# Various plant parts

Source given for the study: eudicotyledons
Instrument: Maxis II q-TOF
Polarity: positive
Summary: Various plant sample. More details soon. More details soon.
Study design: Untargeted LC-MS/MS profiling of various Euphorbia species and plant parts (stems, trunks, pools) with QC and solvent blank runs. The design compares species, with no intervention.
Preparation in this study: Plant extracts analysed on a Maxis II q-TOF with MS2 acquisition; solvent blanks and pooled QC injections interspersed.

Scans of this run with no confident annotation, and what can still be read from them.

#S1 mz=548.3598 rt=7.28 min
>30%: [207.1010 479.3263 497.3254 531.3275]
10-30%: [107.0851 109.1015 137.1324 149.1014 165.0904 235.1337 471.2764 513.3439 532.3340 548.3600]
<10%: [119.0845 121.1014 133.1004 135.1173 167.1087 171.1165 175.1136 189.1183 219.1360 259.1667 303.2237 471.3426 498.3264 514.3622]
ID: By mass alone: 137.1324 C10H17+, 109.1015 C8H13+.

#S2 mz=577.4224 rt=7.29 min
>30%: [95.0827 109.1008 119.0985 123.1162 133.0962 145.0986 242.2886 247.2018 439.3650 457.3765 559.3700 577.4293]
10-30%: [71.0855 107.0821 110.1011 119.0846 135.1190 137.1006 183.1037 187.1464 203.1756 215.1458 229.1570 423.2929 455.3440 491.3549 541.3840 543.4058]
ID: By mass alone: 71.0855 C5H11+.

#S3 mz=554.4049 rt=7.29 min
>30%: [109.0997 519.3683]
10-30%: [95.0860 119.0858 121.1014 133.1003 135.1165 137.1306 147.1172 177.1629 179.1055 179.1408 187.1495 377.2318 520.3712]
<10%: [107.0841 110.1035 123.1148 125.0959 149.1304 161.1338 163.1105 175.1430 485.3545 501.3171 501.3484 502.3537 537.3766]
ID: Best ion formula, uncertain: C31H56NO7+. Another ion of the same compound would help confirm this. Estimated probability 0.62.
Peak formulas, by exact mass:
  519.3683 = C31H51O6+ (loss of H2O + NH3)
  502.3537 = C30H48NO5+ (loss of CH8O2)
  187.1495 = C14H19+
  125.0959 = C8H13O+
  119.0858 = C9H11+
  95.0860 = C7H11+
